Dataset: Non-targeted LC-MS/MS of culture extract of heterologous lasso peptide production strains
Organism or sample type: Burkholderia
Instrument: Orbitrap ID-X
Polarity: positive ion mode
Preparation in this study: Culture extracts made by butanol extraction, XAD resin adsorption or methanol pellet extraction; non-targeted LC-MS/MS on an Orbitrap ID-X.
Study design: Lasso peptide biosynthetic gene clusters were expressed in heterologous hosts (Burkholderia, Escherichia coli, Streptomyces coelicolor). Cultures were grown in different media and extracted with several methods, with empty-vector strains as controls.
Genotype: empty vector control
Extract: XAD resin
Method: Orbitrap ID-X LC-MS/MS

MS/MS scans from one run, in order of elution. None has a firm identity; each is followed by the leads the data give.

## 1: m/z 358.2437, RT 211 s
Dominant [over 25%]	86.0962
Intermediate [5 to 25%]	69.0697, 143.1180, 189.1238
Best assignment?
Composition C15H36NO8+; not identified further. A better scan would help confirm this.
Peak assignments: 69.0697: C5H9+

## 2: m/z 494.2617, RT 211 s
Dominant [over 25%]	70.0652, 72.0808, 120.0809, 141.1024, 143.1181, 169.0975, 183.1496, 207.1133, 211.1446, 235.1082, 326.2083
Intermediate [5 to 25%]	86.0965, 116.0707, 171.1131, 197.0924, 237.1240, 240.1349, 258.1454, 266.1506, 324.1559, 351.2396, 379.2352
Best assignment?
Ion C23H36N5O7+, likely [M+H]+ of C23H35N5O7; structure open.
Peak assignments: 379.2352: C19H31N4O4+ (C4H5NO3 lost); 351.2396: C18H31N4O3+ (C5H5NO4 lost); 326.2083: C16H28N3O4+ (C7H8N2O3 lost); 324.1559: C15H22N3O5+ (C8H14N2O2 lost); 266.1506: C13H20N3O3+; 258.1454: C11H20N3O4+; 240.1349: C11H18N3O3+; 237.1240: C12H17N2O3+; 235.1082: C12H15N2O3+; 211.1446: C11H19N2O2+; 207.1133: C11H15N2O2+; 197.0924: C9H13N2O3+; 183.1496: C10H19N2O+; 171.1131: C8H15N2O2+; 169.0975: C8H13N2O2+; 143.1181: C7H15N2O+; 141.1024: C7H13N2O+; 120.0809: C8H10N+; 116.0707: C5H10NO2+; 86.0965: C5H12N+; 72.0808: C4H10N+; 70.0652: C4H8N+

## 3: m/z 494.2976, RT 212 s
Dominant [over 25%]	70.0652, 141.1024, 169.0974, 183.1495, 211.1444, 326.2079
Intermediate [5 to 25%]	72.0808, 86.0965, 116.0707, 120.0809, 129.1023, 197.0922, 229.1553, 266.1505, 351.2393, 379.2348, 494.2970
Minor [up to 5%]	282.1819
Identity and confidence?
Ion C24H40N5O6+, likely [M+H]+ of C24H39N5O6; structure open.
Peak assignments: 494.2970: C24H40N5O6+ (precursor); 379.2348: C19H31N4O4+ (C5H9NO2 lost); 351.2393: C18H31N4O3+ (C6H9NO3 lost); 326.2079: C16H28N3O4+ (C8H12N2O2 lost); 282.1819: C14H24N3O3+; 266.1505: C13H20N3O3+; 229.1553: C11H21N2O3+; 211.1444: C11H19N2O2+; 197.0922: C9H13N2O3+; 183.1495: C10H19N2O+; 169.0974: C8H13N2O2+; 141.1024: C7H13N2O+; 129.1023: C6H13N2O+; 120.0809: C8H10N+; 116.0707: C5H10NO2+; 86.0965: C5H12N+; 72.0808: C4H10N+; 70.0652: C4H8N+

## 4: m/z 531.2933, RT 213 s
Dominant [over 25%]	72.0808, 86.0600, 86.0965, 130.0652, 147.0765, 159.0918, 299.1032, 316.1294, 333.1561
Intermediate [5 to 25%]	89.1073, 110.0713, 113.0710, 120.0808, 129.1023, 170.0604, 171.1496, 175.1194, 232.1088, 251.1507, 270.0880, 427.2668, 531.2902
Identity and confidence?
Best ion formula, uncertain: C26H39N6O6+.
Peak assignments: 531.2902: C26H39N6O6+ (precursor); 427.2668: C19H35N6O5+ (C7H4O lost); 333.1561: C16H21N4O4+ (C10H18N2O2 lost); 316.1294: C16H18N3O4+; 299.1032: C16H15N2O4+; 270.0880: C14H12N3O3+; 251.1507: C12H19N4O2+; 232.1088: C12H14N3O2+; 175.1194: C6H15N4O2+; 171.1496: C9H19N2O+; 170.0604: C11H8NO+; 159.0918: C10H11N2+; 147.0765: C5H11N2O3+; 130.0652: C9H8N+; 129.1023: C6H13N2O+; 120.0808: C8H10N+; 113.0710: C5H9N2O+; 110.0713: C5H8N3+; 89.1073: C4H13N2+; 86.0965: C5H12N+; 86.0600: C4H8NO+; 72.0808: C4H10N+
Candidates for C26H38N6O6 [M+H]+, with the chance of each: CC(C)C(N)C(=O)NC(C(=O)NC(Cc1c[nH]c2ccccc12)C(=O)NC(CCC(N)=O)C(=O)O)C(C)C (in silico) (8%); CC(C)C(N)C(=O)NC(C(=O)NC(CCC(N)=O)C(=O)NC(Cc1c[nH]c2ccccc12)C(=O)O)C(C)C (in silico) (3%); something else (89%)

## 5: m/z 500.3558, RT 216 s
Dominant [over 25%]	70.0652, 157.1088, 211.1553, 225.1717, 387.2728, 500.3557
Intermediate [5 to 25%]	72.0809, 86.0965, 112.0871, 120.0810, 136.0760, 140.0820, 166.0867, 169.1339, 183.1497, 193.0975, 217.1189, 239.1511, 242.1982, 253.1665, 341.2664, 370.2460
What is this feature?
Small ions: 169.1339 C9H17N2O+, 166.0867 C9H12NO2+, 157.1088 C6H13N4O+, 140.0820 C6H10N3O+, 136.0760 C8H10NO+, 120.0810 C8H10N+, 112.0871 C5H10N3+, 86.0965 C5H12N+, 72.0809 C4H10N+, 70.0652 C4H8N+.

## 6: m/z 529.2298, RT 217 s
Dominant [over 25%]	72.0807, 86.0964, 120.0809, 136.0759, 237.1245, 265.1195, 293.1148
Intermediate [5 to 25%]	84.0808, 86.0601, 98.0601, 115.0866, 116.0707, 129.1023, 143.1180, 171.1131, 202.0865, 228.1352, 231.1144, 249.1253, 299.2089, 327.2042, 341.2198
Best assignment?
Best ion formula, uncertain: C26H33N4O8+.
Peak assignments: 299.2089: C14H27N4O3+; 237.1245: C12H17N2O3+; 228.1352: C10H18N3O3+; 202.0865: C12H12NO2+; 171.1131: C8H15N2O2+; 143.1180: C7H15N2O+; 136.0759: C8H10NO+; 129.1023: C6H13N2O+; 120.0809: C8H10N+; 116.0707: C5H10NO2+; 115.0866: C5H11N2O+; 98.0601: C5H8NO+; 86.0964: C5H12N+; 86.0601: C4H8NO+; 84.0808: C5H10N+; 72.0807: C4H10N+

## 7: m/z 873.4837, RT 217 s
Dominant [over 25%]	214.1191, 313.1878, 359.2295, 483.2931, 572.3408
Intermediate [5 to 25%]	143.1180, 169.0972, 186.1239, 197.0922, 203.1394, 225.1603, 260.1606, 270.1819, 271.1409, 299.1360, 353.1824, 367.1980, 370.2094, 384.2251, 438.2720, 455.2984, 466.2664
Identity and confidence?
Small ions: 169.0972 C8H13N2O2+, 143.1180 C7H15N2O+.

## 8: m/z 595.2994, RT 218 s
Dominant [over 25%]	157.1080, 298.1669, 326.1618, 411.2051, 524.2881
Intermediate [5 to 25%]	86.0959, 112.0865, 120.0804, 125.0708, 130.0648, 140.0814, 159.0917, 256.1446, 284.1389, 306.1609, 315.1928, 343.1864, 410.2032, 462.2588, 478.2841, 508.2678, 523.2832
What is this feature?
Best ion formula, uncertain: C29H39N8O6+.
Peak assignments: 524.2881: C28H38N5O5+ (CHN3O lost); 508.2678: C26H34N7O4+ (C3H5NO2 lost); 410.2032: C18H28N5O6+ (C11H11N3 lost); 343.1864: C16H27N2O6+; 326.1618: C17H20N5O2+; 306.1609: C19H20N3O+; 298.1669: C16H20N5O+; 284.1389: C16H18N3O2+; 256.1446: C15H18N3O+; 159.0917: C10H11N2+; 157.1080: C6H13N4O+; 140.0814: C6H10N3O+; 130.0648: C9H8N+; 125.0708: C6H9N2O+; 120.0804: C8H10N+; 112.0865: C5H10N3+; 86.0959: C5H12N+

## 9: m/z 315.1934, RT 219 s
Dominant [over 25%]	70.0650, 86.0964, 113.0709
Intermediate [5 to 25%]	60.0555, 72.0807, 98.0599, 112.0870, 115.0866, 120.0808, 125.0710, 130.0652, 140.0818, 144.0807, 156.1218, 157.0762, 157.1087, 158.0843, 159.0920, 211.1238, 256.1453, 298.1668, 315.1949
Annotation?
Formula candidates: C16H23N6O+ (97% of fragment height). Top candidate: [M+H]+ of C16H22N6O. If C16H23N6O+: fragment formulas: 298.1668 C16H20N5O+, 256.1453 C15H18N3O+, 211.1238 C14H15N2+, 159.0920 C10H11N2+, 157.1087 C6H13N4O+, 157.0762 C10H9N2+, 144.0807 C10H10N+, 140.0818 C6H10N3O+, 130.0652 C9H8N+, 125.0710 C6H9N2O+, 120.0808 C8H10N+, 115.0866 C5H11N2O+, 113.0709 C5H9N2O+, 112.0870 C5H10N3+, 98.0599 C5H8NO+, 86.0964 C5H12N+, 72.0807 C4H10N+, 70.0650 C4H8N+.

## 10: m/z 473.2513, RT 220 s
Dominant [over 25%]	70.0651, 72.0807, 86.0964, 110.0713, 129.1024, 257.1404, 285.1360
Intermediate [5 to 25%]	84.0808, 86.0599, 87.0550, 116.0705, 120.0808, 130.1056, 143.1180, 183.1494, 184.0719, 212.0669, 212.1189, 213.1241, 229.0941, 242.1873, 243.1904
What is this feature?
Best ion formula, uncertain: C23H33N6O5+.
Peak assignments: 285.1360: C17H19NO3+•; 257.1404: C14H17N4O+; 242.1873: C12H24N3O2+; 229.0941: C8H13N4O4+; 213.1241: C10H17N2O3+; 212.1189: C13H14N3+; 212.0669: C8H10N3O4+; 184.0719: C7H10N3O3+; 183.1494: C10H19N2O+; 143.1180: C7H15N2O+; 129.1024: C6H13N2O+; 120.0808: C8H10N+; 116.0705: C5H10NO2+; 110.0713: C5H8N3+; 87.0550: C3H7N2O+; 86.0964: C5H12N+; 86.0599: C4H8NO+; 84.0808: C5H10N+; 72.0807: C4H10N+; 70.0651: C4H8N+

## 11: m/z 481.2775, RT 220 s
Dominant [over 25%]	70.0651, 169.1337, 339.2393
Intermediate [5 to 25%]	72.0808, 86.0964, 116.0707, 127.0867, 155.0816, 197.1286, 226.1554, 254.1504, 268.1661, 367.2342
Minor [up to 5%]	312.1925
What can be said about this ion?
Best ion formula, uncertain: C22H37N6O6+. This ion alone may not settle the call.
Peak assignments: 367.2342: C18H31N4O4+ (C4H6N2O2 lost); 339.2393: C17H31N4O3+ (C5H6N2O3 lost); 312.1925: C15H26N3O4+ (C7H11N3O2 lost); 268.1661: C13H22N3O3+; 254.1504: C12H20N3O3+; 226.1554: C11H20N3O2+; 197.1286: C10H17N2O2+; 169.1337: C9H17N2O+; 155.0816: C7H11N2O2+; 127.0867: C6H11N2O+; 116.0707: C5H10NO2+; 86.0964: C5H12N+; 72.0808: C4H10N+; 70.0651: C4H8N+

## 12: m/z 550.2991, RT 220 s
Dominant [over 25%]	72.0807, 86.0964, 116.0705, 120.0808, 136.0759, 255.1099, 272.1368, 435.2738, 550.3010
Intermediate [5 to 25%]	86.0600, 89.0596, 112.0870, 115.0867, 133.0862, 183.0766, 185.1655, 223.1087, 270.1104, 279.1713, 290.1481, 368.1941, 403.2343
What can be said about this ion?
Small ions: 136.0759 C8H10NO+, 120.0808 C8H10N+, 116.0705 C5H10NO2+, 115.0867 C5H11N2O+, 112.0870 C5H10N3+, 89.0596 C4H9O2+, 86.0964 C5H12N+, 86.0600 C4H8NO+, 72.0807 C4H10N+.

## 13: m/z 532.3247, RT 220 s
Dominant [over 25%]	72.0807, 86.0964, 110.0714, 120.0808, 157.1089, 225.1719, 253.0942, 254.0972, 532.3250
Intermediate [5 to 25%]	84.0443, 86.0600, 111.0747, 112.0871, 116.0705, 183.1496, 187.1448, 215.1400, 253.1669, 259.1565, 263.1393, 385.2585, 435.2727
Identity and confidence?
Small ions: 120.0808 C8H10N+, 116.0705 C5H10NO2+, 112.0871 C5H10N3+, 110.0714 C5H8N3+, 86.0964 C5H12N+, 86.0600 C4H8NO+, 84.0443 C4H6NO+, 72.0807 C4H10N+.

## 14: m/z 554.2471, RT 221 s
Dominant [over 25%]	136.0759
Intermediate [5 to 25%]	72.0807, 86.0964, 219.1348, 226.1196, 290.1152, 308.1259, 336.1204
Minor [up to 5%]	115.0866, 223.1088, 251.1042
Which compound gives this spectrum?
Small ions: 136.0759 C8H10NO+, 86.0964 C5H12N+, 72.0807 C4H10N+.

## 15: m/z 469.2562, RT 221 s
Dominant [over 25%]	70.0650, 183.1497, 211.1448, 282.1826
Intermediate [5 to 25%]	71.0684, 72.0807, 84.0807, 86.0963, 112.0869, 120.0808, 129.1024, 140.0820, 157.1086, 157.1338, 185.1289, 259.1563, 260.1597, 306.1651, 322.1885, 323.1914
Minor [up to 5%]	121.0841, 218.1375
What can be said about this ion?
Small ions: 157.1338 C8H17N2O+, 157.1086 C6H13N4O+, 140.0820 C6H10N3O+, 129.1024 C6H13N2O+, 120.0808 C8H10N+, 112.0869 C5H10N3+, 86.0963 C5H12N+, 84.0807 C5H10N+, 72.0807 C4H10N+, 70.0650 C4H8N+. Formula candidates: C24H33N6O4+ (89% of fragment height).
